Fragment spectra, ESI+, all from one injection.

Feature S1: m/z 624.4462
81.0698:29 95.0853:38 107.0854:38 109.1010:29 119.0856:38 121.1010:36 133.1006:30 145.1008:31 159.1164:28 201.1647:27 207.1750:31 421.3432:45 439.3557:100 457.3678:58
Ion C35H62NO8+, likely [M+NH4]+ of C35H58O8; structure open. Class: Prenol lipids. Elutes at 361 s.
Peak assignments: 457.3678 C30H49O3+ | 207.1750 C14H23O+ | 159.1164 C12H15+ | 145.1008 C11H13+ | 133.1006 C10H13+ | 121.1010 C9H13+ | 119.0856 C9H11+ | 109.1010 C8H13+ | 107.0854 C8H11+ | 95.0853 C7H11+ | 81.0698 C6H9+
Chance of each structure for C35H58O8 [M+NH4]+: CC1(C)CC2C3=CCC4C5(C)CCC(O)C(C)(CO)C5CCC4(C)C3(C)CCC2(C)C(OC2OCC(O)C(O)C2O)C1O, p=0.13 | CC1(C)CC2C3=CCC4C5(C)CCC(O)C(C)(CO)C5CCC4(C)C3(C)CCC2(C)C(O)C1OC1OCC(O)C(O)C1O, p=0.05 | none of these, p=0.82

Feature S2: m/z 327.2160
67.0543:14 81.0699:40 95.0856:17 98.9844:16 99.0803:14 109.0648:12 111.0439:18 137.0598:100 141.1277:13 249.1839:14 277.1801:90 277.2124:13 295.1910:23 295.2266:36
Best ion formula, uncertain: C18H31O5+. Elutes at 409 s.
Peak assignments: 295.1910 C17H27O4+ | 277.1801 C17H25O3+ | 249.1839 C16H25O2+ | 141.1277 C9H17O+ | 137.0598 C8H9O2+ | 111.0439 C6H7O2+ | 109.0648 C7H9O+ | 99.0803 C6H11O+ | 95.0856 C7H11+ | 81.0699 C6H9+ | 67.0543 C5H7+
Chance of each structure for C18H30O5 [M+H]+: COC(=O)CCCCCCCCCCC1(O)OC(=O)C(C)=C1C, p=0.15 | none of these, p=0.85

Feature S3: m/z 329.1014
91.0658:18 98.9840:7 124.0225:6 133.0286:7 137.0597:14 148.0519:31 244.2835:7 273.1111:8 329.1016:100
Best ion formula, uncertain: C18H17O6+. Elutes at 414 s.
Peak assignments: 329.1016 precursor | 273.1111 C16H17O4+ | 148.0519 C9H8O2+• | 137.0597 C8H9O2+ | 133.0286 C8H5O2+
Chance of each structure: COc1ccc(CC2COc3c(ccc4c3OCO4)C2=O)cc1O as [M+H]+, p=0.16 | COc1cc(CC2COc3c(ccc4c3OCO4)C2=O)ccc1O as [M+H]+, p=0.13 | COc1cc(CCc2cc(=O)c3c(O)cc(O)cc3o2)ccc1O as [M+H]+, p=0.06 | COc1ccc(CC2COc3cc(OC)c(O)c(O)c3C2=O)cc1O as [M+H-H2O]+, p=0.03 | none of these, p=0.62

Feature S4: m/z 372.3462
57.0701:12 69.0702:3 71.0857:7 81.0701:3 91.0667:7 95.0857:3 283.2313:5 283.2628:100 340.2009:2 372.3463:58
[M]+ of C22H46NO3; probably 2-hexadecanoyloxyethyl-(2-hydroxyethyl)-dimethylazanium, CCCCCCCCCCCCCCCC(=O)OCC[N+](C)(C)CCO or a near isomer. Elutes at 435 s.
Peak assignments: 372.3463 precursor | 283.2628 C18H35O2+ | 71.0857 C5H11+ | 57.0701 C4H9+
Chance of each structure for C22H46NO3 [M]+: 2-hexadecanoyloxyethyl-(2-hydroxyethyl)-dimethylazanium, CCCCCCCCCCCCCCCC(=O)OCC[N+](C)(C)CCO, p=0.71 | none of these, p=0.29

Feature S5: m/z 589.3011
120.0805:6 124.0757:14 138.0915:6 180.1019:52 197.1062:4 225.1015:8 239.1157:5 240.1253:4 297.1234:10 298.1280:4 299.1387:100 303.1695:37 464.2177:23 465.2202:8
Tentatively C=CC1=C(C)C(Cc2[nH]c(Cc3[nH]c(C=C4NC(=O)C(C)=C4CC)c(C)c3CCC(=O)O)c(CCC(=O)O)c2C)NC1=O or a related isomer (C33H40N4O6, [M+H]+). Class: Tetrapyrroles and derivatives. Elutes at 450 s.
Peak assignments: 464.2177 C26H30N3O5+ | 303.1695 C17H23N2O3+ | 299.1387 C17H19N2O3+ | 297.1234 C17H17N2O3+ | 225.1015 C14H13N2O+ | 197.1062 C13H13N2+ | 180.1019 C10H14NO2+ | 138.0915 C8H12NO+ | 124.0757 C7H10NO+ | 120.0805 C8H10N+

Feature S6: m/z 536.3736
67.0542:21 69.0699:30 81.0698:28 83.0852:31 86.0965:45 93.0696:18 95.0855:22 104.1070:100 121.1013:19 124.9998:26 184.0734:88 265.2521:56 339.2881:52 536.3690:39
Formula candidates: C34H50NO4+, score 0.66. Under C34H50NO4+: peaks explained: 339.2881 C21H39O3+, 265.2521 C18H33O+, 121.1013 C9H13+, 104.1070 C5H14NO+, 95.0855 C7H11+, 93.0696 C7H9+, 86.0965 C5H12N+, 83.0852 C6H11+, 81.0698 C6H9+, 69.0699 C5H9+, 67.0542 C5H7+. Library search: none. Elutes at 484 s.

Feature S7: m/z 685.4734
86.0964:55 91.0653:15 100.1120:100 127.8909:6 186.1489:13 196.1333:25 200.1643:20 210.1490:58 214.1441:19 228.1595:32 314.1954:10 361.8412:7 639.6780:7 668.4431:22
Ion C35H65N4O9+, likely [M+NH4]+ of C35H61N3O9; structure open. Elutes at 520 s.
Peak assignments: 314.1954 C16H28NO5+ | 228.1595 C12H22NO3+ | 214.1441 C11H20NO3+ | 210.1490 C12H20NO2+ | 200.1643 C11H22NO2+ | 196.1333 C11H18NO2+ | 186.1489 C10H20NO2+ | 100.1120 C6H14N+ | 86.0964 C5H12N+
Chance of each structure for C35H61N3O9 [M+NH4]+: Enniatin A1, CCC(C)C1C(=O)OC(C(C)C)C(=O)N(C)C(C(C)CC)C(=O)OC(C(C)C)C(=O)N(C)C(C(C)C)C(=O)OC(C(C)C)C(=O)N1C, p=0.10 | CCC(C)C1C(=O)OC(C(C)C)C(=O)N(C)C(CC(C)C)C(=O)OC(C(C)C)C(=O)N(C)C(C(C)C)C(=O)OC(C(C)C)C(=O)N1C, p=0.03 | none of these, p=0.87

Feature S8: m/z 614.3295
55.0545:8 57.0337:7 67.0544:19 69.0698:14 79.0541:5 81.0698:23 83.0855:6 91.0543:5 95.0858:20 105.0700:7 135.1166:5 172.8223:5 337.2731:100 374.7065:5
A weak lead: LPI 18:2, C27H49O12P, [M+NH4]+. Elutes at 539 s.
Peak assignments: 337.2731 C21H37O3+ | 135.1166 C10H15+ | 105.0700 C8H9+ | 95.0858 C7H11+ | 91.0543 C7H7+ | 83.0855 C6H11+ | 81.0698 C6H9+ | 79.0541 C6H7+ | 69.0698 C5H9+ | 67.0544 C5H7+ | 57.0337 C3H5O+ | 55.0545 C4H7+

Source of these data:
Sample origin: Mus musculus
Instrument: Q Exactive
Preparation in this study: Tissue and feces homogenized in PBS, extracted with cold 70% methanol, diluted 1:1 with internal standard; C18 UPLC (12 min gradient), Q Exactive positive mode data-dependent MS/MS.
Material: cecum
Genotype: wild type
Extract: 70% methanol
Title: BAAT knockout mouse metabolome
Keywords: Mouse, bile acid, BAAT
